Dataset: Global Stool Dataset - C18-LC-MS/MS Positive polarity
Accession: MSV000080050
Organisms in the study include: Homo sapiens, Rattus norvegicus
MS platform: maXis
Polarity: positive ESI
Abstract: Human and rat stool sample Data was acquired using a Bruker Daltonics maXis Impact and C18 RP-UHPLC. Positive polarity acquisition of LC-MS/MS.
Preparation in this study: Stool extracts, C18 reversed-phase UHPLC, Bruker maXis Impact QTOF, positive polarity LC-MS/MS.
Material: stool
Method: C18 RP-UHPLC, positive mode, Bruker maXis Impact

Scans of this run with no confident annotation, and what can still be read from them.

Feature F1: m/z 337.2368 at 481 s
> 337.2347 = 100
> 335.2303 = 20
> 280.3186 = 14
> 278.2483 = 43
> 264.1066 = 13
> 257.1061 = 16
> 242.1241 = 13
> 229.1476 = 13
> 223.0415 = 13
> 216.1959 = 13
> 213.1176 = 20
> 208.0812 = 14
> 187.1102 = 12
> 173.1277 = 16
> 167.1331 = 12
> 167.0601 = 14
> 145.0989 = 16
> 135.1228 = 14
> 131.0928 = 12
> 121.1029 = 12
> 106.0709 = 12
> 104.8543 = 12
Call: Tentative composition C20H33O4+. Some main peaks are unassigned, so the spectrum may be mixed.

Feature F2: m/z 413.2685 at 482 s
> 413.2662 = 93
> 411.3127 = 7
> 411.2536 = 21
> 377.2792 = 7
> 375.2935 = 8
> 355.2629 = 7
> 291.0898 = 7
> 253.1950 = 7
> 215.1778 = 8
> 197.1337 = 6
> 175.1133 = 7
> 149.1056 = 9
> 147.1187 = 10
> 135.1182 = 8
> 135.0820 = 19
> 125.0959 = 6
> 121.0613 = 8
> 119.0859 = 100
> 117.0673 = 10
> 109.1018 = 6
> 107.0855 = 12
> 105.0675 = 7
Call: [M+Na]+ of C24H38O4; a weak lead is 12-Ketolithocholic acid, CC(CCC(=O)O)C1CCC2C3CCC4CC(O)CCC4(C)C3CC(=O)C12C or something close to it. A better scan would help confirm this.
Peak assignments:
  107.0855 = C8H11+
  109.1018 = C8H13+
  119.0859 = C9H11+
  121.0613 = C6H10NaO+
  125.0959 = C8H13O+
  197.1337 = C15H17+
  253.1950 = C19H25+
  413.2662 = C24H38NaO4+ precursor
Structure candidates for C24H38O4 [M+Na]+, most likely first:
  12-Ketolithocholic acid, CC(CCC(=O)O)C1CCC2C3CCC4CC(O)CCC4(C)C3CC(=O)C12C (0.18)
  7alpha-hydroxy-3-oxo-5beta-cholan-24-oate, CC(CCC(=O)O)C1CCC2C3C(O)CC4CC(=O)CCC4(C)C3CCC12C (0.15)
  6beta-Hydroxy-3-oxo-5beta-cholan-24-oic Acid, CC(CCC(=O)O)C1CCC2C3CC(O)C4CC(=O)CCC4(C)C3CCC12C (0.05)
  not listed (0.62)

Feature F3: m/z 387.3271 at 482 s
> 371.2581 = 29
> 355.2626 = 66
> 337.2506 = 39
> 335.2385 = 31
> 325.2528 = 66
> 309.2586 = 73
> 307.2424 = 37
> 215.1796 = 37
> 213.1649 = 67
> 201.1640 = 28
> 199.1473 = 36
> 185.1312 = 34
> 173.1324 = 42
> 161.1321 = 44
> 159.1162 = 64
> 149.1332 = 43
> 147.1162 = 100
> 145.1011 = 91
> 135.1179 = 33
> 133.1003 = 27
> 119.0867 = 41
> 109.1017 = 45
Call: Tentative composition C26H43O2+. Likely class: Steroids and steroid derivatives. A better scan would help confirm this.
Peak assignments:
  109.1017 = C8H13+
  119.0867 = C9H11+
  133.1003 = C10H13+
  135.1179 = C10H15+
  145.1011 = C11H13+
  147.1162 = C11H15+
  149.1332 = C11H17+
  159.1162 = C12H15+
  161.1321 = C12H17+
  173.1324 = C13H17+
  185.1312 = C14H17+
  199.1473 = C15H19+
  201.1640 = C15H21+
  213.1649 = C16H21+
  215.1796 = C16H23+
  307.2424 = C23H31+ (loss of C3H12O2)
  309.2586 = C23H33+ (loss of C3H10O2)
  325.2528 = C23H33O+ (loss of C3H10O)
